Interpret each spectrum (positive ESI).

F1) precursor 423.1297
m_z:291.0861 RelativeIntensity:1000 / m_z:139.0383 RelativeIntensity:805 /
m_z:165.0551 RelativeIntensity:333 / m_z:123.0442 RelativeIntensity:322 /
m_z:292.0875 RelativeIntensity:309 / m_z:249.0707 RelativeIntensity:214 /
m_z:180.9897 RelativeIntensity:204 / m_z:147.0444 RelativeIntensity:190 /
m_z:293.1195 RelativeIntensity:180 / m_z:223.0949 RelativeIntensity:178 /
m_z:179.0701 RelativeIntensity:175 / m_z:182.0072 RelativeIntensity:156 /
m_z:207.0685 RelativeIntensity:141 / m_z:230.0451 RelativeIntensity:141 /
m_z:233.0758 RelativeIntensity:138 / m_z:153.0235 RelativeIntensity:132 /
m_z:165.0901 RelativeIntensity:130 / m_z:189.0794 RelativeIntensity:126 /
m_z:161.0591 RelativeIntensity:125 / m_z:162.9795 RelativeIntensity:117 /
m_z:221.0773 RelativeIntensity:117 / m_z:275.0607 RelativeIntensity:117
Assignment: Tentatively Oc1ccc(C2Oc3cc(OC4OCC(O)C(O)C4O)cc(O)c3CC2O)cc1O or a related isomer (C20H22O10, [M+H]+). Likely class: Flavonoids. Estimated probability 0.57. Retention time: 1.9 min.
Ranked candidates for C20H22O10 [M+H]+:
  Oc1ccc(C2Oc3cc(OC4OCC(O)C(O)C4O)cc(O)c3CC2O)cc1O 19%
  OCC1OC(Oc2cc(O)c3c(c2)OC(c2ccc(O)c(O)c2)C(O)C3)C(O)C1O 8%
  Oc1cc(O)c2c(c1)OC(c1ccc(O)c(O)c1)C(OC1OCC(O)C(O)C1O)C2 4%
  OCC1OC(OC2Cc3c(O)cc(O)cc3OC2c2ccc(O)c(O)c2)C(O)C1O 3%
  not listed 66%
Peaks:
  m/z 291.0861 C15H15O6+
  m/z 179.0701 C10H11O3+
  m/z 165.0901 C10H13O2+
  m/z 165.0551 C9H9O3+
  m/z 161.0591 C10H9O2+
  m/z 147.0444 C9H7O2+
  m/z 139.0383 C7H7O3+
  m/z 123.0442 C7H7O2+

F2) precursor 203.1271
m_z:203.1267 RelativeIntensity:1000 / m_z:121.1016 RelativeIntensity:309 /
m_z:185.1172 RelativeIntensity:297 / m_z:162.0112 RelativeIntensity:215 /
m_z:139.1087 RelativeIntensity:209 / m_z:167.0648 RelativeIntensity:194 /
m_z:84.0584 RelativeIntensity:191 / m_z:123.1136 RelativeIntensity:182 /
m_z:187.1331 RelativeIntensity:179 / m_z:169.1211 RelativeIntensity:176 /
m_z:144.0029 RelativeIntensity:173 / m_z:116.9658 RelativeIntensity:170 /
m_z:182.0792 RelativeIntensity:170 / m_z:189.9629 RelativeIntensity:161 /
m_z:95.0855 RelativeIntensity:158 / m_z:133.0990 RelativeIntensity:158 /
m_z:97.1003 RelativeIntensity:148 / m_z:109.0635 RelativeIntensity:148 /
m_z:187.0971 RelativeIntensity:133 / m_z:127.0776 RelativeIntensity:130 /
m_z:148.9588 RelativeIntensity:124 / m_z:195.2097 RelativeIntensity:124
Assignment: Ion formula C10H19O4+; adduct and structure open. This scan alone may not settle the call. Retention time: 3.6 min.

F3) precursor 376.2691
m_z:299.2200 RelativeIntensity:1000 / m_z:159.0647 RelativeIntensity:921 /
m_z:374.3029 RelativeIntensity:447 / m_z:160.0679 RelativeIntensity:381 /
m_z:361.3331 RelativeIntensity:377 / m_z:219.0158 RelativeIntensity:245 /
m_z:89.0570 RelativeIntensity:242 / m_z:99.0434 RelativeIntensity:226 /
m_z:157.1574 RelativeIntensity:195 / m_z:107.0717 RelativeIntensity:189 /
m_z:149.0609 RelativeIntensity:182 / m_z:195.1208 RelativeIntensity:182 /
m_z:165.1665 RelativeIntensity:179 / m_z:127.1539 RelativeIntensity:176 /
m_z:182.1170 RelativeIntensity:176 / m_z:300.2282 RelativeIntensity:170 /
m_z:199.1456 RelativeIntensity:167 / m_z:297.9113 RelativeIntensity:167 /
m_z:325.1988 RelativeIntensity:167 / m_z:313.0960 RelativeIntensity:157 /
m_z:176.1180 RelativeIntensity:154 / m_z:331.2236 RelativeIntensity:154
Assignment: Best ion formula, uncertain: C19H38NO6+. Retention time: 7.3 min.

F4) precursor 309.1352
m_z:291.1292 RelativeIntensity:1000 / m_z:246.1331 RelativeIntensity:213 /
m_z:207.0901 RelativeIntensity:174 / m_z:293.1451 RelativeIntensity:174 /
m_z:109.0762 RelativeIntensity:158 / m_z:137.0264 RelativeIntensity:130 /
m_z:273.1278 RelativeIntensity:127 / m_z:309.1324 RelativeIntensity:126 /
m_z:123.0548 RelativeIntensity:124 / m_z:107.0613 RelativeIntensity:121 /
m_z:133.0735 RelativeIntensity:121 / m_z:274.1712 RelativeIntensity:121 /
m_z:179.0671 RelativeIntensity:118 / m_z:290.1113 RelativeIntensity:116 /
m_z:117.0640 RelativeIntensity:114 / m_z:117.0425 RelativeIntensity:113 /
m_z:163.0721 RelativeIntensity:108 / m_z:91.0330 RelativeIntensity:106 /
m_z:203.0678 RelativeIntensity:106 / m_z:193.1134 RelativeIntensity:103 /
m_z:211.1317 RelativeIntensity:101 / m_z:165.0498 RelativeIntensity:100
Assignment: Best ion formula, uncertain: C17H17N4O2+. Retention time: 5.4 min.

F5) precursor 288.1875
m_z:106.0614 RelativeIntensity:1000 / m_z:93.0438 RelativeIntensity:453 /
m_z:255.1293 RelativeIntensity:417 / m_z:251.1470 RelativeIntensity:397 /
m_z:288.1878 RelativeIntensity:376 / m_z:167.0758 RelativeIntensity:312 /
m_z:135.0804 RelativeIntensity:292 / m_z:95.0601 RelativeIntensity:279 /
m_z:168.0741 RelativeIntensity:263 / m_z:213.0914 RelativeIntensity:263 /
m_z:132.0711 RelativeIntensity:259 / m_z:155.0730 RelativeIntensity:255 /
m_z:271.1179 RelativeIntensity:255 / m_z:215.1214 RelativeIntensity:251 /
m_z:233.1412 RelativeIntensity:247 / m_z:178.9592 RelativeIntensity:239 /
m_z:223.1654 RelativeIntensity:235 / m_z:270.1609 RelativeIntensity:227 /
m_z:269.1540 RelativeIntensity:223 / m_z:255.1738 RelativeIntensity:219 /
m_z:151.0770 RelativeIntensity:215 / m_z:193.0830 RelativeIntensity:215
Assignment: Not annotated. Retention time: 5.4 min.

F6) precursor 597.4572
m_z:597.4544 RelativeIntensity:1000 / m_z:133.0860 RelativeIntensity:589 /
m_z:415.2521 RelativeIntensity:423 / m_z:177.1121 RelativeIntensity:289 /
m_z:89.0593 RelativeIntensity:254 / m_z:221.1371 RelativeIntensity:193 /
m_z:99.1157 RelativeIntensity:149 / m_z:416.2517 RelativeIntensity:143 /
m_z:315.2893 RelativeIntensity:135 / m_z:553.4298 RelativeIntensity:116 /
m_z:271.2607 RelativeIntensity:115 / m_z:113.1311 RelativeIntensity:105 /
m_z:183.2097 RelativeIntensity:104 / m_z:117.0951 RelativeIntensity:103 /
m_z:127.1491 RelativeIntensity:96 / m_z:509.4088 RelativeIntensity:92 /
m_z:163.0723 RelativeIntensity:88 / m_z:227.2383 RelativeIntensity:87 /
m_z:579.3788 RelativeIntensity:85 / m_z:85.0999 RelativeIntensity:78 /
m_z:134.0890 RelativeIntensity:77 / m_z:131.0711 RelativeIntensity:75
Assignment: Ion C31H65O10+, likely [M+H]+ of C31H64O10; structure open. Likely class: Organooxygen compounds. Estimated probability 0.80. Retention time: 6.9 min.
Ranked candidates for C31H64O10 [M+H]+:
  CCCCCCCCCCCCCOCCOCCOCCOCCOCCOCCOCCOCCOCCO 35%
  CCCCCCCCCCC(C)COCCOCCOCCOCCOCCOCCOCCOCCOCCO 4%
  CC(C)CCCCCCCCCCOCCOCCOCCOCCOCCOCCOCCOCCOCCO 4%
  CCCCCCCC(CCCCC)OCCOCCOCCOCCOCCOCCOCCOCCOCCO 3%
  not listed 54%
Peaks:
  m/z 597.4544 C31H65O10+ (precursor)
  m/z 553.4298 C29H61O9+ (C2H4O lost)
  m/z 415.2521 C18H39O10+
  m/z 315.2893 C19H39O3+
  m/z 227.2383 C15H31O+
  m/z 221.1371 C10H21O5+
  m/z 183.2097 C13H27+
  m/z 177.1121 C8H17O4+
  m/z 133.0860 C6H13O3+
  m/z 131.0711 C6H11O3+
  m/z 127.1491 C9H19+
  m/z 89.0593 C4H9O2+

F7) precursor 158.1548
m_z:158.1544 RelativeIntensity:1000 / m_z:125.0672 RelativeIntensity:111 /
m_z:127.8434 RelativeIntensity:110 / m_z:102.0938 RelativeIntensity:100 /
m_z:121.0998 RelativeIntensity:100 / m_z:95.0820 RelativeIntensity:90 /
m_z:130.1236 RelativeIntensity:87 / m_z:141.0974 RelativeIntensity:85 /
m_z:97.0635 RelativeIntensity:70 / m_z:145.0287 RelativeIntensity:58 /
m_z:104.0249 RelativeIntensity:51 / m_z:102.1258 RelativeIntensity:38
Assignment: Best ion formula, uncertain: C9H20NO+. This scan alone may not settle the call. Retention time: 4.4 min.

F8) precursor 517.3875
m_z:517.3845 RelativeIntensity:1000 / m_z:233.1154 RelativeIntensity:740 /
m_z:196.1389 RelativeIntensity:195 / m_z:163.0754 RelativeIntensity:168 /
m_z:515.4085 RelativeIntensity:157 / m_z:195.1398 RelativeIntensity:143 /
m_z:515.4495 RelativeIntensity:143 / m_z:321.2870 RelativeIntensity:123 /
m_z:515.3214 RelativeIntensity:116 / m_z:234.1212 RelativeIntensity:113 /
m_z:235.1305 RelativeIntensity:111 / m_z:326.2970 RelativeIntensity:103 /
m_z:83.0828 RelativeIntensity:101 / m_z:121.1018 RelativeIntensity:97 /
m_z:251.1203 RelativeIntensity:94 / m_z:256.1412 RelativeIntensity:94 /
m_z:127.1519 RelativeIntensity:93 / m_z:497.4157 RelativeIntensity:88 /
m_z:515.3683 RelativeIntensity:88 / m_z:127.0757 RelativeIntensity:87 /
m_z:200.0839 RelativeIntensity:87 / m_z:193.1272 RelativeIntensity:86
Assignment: Small ions: 127.0757 C7H11O2+, 121.1018 C9H13+. Retention time: 8.9 min.

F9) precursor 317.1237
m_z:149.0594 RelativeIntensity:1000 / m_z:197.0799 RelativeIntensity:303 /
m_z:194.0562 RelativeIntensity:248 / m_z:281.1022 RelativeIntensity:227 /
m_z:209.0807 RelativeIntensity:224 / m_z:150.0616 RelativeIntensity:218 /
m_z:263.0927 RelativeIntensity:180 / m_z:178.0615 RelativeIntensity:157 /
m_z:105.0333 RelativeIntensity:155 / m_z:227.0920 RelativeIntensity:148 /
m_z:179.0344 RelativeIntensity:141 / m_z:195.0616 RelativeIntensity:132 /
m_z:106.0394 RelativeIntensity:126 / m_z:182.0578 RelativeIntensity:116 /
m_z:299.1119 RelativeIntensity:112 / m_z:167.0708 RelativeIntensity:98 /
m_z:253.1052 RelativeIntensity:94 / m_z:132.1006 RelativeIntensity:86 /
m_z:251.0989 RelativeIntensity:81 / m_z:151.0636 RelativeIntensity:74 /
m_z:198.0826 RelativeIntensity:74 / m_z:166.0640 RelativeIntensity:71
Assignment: Ion C14H21O8+, likely [M+H]+ of C14H20O8; structure open. Estimated probability 0.86. Retention time: 2.3 min.
Peaks:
  m/z 299.1119 C14H19O7+ (H2O lost)
  m/z 281.1022 C14H17O6+ (2 H2O lost)
  m/z 263.0927 C14H15O5+ (3 H2O lost)
  m/z 227.0920 C11H15O5+ (C3H6O3 lost)
  m/z 209.0807 C11H13O4+
  m/z 197.0799 C10H13O4+
  m/z 194.0562 C10H10O4+•
  m/z 182.0578 C9H10O4+•
  m/z 178.0615 C10H10O3+•
  m/z 167.0708 C9H11O3+
  m/z 149.0594 C9H9O2+
  m/z 105.0333 C7H5O+

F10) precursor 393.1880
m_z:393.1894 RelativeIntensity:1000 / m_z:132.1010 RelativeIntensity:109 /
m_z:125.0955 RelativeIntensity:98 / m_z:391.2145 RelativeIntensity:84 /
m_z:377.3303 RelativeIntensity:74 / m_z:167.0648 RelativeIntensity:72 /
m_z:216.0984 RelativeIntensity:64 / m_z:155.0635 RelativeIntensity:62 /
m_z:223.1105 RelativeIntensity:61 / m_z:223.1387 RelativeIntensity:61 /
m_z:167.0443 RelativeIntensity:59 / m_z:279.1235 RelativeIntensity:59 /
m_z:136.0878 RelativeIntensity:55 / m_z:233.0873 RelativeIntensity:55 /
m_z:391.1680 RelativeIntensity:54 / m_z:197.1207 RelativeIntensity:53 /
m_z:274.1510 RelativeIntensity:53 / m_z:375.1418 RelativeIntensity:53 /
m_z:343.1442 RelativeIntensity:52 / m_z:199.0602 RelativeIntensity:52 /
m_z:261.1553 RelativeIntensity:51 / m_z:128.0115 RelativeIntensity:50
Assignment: Best ion formula, uncertain: C19H30NaO7+. This ion alone may not settle the call. Retention time: 3.1 min.

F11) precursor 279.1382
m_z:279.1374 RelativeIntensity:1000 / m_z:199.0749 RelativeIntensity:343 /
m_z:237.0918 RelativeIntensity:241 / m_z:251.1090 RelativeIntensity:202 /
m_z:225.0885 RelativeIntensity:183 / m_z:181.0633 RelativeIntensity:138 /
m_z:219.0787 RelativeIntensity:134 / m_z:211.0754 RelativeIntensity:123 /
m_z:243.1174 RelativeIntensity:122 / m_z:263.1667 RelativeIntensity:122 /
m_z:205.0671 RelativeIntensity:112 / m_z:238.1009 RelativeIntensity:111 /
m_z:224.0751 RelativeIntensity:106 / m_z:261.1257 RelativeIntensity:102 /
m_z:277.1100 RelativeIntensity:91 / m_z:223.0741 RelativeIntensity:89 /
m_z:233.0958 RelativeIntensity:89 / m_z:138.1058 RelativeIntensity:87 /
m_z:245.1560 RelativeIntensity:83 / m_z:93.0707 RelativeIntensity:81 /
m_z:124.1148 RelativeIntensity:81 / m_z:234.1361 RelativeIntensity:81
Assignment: Best ion formula, uncertain: C19H19O2+. Retention time: 3.9 min.

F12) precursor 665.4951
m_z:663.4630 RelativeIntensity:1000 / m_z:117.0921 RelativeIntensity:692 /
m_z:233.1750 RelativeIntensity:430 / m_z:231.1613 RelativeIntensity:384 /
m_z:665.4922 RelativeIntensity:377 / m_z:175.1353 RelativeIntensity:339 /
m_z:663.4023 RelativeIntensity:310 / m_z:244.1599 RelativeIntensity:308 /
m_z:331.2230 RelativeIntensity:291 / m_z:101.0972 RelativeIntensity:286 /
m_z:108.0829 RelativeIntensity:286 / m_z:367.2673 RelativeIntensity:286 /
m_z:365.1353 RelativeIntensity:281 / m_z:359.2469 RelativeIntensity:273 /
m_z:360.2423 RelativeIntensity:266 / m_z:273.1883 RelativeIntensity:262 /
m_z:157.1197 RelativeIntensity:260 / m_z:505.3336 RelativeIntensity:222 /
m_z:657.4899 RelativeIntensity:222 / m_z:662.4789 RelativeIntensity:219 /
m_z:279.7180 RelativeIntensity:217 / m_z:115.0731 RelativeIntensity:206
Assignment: Unknown. Retention time: 8.0 min.

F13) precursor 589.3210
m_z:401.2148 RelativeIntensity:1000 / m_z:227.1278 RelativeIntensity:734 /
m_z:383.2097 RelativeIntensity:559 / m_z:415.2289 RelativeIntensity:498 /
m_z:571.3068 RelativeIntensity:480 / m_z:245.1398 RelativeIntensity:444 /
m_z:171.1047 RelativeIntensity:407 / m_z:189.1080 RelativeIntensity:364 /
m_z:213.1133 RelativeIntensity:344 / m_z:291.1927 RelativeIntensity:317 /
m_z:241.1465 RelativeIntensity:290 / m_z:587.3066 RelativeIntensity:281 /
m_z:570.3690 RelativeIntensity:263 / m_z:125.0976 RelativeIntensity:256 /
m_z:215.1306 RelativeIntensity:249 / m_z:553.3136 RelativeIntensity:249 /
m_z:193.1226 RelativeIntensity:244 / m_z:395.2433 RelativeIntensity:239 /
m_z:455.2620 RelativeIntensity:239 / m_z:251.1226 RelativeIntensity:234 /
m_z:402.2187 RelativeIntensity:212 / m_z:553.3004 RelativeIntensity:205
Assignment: Best ion formula, uncertain: C29H49O12+. This scan alone may not settle the call. Retention time: 5.2 min.

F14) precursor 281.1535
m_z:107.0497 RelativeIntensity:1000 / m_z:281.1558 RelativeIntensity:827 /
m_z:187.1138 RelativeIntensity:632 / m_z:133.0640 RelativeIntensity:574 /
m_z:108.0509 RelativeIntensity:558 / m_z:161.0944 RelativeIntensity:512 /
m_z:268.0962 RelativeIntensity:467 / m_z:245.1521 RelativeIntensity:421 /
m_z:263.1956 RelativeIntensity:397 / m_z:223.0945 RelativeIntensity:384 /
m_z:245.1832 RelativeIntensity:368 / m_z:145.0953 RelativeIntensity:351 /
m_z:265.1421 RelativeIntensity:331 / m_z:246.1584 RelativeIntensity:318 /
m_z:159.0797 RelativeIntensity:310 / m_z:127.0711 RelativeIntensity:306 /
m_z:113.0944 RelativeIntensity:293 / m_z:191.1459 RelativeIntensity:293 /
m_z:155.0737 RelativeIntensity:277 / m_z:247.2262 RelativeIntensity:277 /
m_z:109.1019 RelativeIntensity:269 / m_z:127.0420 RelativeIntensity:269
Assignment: Small ions: 109.1019 C8H13+, 107.0497 C7H7O+. Retention time: 3.2 min.

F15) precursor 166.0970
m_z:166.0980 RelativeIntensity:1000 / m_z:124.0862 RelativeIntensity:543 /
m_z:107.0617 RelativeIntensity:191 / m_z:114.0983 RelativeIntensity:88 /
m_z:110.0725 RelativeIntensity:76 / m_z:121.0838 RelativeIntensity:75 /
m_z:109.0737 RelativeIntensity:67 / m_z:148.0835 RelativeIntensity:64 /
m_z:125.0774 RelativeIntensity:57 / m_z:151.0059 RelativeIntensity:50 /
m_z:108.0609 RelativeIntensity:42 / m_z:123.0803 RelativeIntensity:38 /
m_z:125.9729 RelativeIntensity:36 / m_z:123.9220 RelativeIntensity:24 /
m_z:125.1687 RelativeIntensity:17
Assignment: Ion C8H12N3O+, likely [M+H]+ of C8H11N3O; structure open. This scan alone may not settle the call. Estimated probability 0.80. Retention time: 9.4 min.
Peaks:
  m/z 166.0980 C8H12N3O+ (precursor)
  m/z 124.0862 C6H10N3+ (C2H2O lost)

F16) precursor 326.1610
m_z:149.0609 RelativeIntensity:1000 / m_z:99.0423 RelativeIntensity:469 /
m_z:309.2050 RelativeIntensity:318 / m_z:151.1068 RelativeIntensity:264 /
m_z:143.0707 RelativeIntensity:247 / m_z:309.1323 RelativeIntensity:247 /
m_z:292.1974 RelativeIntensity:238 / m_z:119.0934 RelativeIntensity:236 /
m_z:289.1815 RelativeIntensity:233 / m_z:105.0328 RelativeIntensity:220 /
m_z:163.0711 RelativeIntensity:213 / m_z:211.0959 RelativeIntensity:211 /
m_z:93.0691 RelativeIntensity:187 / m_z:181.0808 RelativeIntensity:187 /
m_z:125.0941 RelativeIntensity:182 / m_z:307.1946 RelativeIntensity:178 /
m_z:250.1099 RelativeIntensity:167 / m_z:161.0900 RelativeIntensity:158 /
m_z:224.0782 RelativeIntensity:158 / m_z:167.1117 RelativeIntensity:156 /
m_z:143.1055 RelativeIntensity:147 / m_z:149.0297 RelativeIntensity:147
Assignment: Best ion formula, uncertain: C16H24NO6+. Much of the strong signal is not assigned to this ion. Retention time: 4.3 min.

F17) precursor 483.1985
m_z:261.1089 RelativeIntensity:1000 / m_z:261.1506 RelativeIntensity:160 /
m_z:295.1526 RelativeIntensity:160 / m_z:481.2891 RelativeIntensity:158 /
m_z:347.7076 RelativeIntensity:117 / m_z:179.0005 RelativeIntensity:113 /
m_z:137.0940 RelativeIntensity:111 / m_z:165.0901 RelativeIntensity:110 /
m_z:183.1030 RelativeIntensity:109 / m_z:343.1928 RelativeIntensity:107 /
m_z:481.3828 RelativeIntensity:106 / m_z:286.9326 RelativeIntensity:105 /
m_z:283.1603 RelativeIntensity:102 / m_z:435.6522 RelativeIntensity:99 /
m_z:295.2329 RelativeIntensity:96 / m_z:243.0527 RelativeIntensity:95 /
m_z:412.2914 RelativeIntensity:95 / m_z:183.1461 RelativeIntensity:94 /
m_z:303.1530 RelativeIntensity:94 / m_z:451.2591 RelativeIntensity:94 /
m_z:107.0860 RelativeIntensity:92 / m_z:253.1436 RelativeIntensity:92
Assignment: Small ions: 107.0860 C8H11+. Retention time: 4.7 min.

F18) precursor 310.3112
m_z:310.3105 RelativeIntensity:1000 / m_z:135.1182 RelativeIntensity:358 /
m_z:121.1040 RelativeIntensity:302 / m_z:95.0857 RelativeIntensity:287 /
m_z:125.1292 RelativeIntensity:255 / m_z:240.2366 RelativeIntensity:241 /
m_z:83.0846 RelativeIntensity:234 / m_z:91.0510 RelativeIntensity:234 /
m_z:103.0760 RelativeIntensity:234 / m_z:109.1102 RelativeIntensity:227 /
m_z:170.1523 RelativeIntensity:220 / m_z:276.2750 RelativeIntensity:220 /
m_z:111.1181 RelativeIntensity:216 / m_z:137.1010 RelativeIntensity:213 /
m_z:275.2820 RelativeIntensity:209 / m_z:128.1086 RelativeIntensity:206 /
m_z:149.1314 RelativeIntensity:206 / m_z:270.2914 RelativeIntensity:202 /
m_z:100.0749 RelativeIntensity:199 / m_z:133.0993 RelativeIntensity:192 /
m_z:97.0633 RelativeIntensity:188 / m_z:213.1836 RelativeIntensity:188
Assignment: Best ion formula, uncertain: C20H40NO+. This scan alone may not settle the call. Much of the strong signal is not assigned to this ion. Retention time: 8.0 min.

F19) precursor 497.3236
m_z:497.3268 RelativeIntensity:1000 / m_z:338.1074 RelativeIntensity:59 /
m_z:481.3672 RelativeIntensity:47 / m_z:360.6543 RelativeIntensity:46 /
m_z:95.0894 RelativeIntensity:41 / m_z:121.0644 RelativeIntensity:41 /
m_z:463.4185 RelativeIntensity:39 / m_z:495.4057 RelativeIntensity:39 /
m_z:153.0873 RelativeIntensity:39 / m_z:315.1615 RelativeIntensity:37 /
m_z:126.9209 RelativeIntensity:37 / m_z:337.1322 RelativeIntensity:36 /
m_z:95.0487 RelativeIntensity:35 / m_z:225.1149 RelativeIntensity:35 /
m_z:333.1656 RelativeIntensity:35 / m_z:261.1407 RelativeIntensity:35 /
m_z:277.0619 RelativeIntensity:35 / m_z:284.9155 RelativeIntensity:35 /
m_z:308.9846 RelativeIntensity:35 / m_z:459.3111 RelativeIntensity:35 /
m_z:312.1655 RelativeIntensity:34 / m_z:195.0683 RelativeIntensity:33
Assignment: Best ion formula, uncertain: C29H46NaO5+. This ion alone may not settle the call. Retention time: 8.9 min.

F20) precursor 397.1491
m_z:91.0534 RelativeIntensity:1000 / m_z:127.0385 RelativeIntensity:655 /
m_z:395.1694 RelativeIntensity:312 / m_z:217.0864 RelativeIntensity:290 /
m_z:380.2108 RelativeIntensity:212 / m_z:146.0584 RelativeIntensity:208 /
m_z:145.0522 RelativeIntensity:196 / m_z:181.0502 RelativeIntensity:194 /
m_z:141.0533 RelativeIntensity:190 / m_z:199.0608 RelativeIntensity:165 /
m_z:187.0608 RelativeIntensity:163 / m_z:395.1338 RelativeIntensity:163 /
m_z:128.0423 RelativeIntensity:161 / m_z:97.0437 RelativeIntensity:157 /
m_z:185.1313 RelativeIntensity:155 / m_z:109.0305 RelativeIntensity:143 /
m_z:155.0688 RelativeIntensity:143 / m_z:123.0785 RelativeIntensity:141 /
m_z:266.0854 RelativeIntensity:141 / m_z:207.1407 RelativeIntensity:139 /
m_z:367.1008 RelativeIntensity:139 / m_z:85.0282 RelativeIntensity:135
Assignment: Best ion formula, uncertain: C19H25O9+. Retention time: 2.9 min.

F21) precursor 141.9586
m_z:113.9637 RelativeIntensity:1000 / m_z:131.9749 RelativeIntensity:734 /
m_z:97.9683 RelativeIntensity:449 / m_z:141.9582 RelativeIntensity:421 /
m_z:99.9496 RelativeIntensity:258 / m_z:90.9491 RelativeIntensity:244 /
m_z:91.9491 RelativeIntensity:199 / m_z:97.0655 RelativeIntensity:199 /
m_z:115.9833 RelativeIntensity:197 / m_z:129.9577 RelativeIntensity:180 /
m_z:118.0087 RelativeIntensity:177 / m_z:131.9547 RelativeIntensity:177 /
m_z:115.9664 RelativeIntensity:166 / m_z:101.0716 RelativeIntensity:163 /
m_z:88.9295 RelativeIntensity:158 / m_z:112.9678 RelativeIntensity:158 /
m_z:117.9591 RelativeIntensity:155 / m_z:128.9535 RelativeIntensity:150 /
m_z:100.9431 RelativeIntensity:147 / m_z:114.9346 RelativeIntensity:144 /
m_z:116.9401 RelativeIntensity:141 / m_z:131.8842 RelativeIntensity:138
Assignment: Mass differences fit CO to 113.9637, CO2 to 97.9683. Retention time: 0.8 min.

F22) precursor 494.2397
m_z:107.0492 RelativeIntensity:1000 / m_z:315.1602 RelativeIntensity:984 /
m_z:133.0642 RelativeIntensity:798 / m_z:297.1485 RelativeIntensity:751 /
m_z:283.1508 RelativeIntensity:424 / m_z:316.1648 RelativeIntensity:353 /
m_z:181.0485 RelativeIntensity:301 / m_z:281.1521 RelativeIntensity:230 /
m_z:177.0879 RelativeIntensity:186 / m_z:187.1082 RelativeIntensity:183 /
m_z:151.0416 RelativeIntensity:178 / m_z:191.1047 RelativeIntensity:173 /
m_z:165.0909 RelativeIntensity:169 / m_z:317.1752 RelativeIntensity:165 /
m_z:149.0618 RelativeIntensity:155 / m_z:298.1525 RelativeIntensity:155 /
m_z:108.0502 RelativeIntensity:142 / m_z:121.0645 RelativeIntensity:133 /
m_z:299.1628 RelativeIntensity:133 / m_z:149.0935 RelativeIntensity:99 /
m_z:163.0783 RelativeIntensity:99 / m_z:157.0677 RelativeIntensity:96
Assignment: Tentatively O=C(CCc1ccc(O)cc1)CC(CCc1ccc(O)cc1)OC1OC(CO)C(O)C(O)C1O or a related isomer (C25H32O9, [M+NH4]+). Likely class: Diarylheptanoids. Estimated probability 0.57. Retention time: 3.3 min.
Ranked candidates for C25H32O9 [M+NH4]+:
  O=C(CCc1ccc(O)cc1)CC(CCc1ccc(O)cc1)OC1OC(CO)C(O)C(O)C1O 57%
  not listed 43%
Peaks:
  m/z 317.1752 C19H25O4+
  m/z 315.1602 C19H23O4+
  m/z 299.1628 C19H23O3+
  m/z 297.1485 C19H21O3+
  m/z 281.1521 C19H21O2+
  m/z 181.0485 C9H9O4+
  m/z 165.0909 C10H13O2+
  m/z 133.0642 C9H9O+
  m/z 121.0645 C8H9O+
  m/z 107.0492 C7H7O+

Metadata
Sample origin: Homo sapiens
MS platform: maXis
Preparation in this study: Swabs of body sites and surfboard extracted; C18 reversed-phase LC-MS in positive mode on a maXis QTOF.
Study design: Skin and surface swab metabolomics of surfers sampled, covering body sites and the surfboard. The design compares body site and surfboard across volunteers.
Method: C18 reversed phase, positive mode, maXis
Material: skin swab: Hand
Title: Surferbiome Ireland
MassIVE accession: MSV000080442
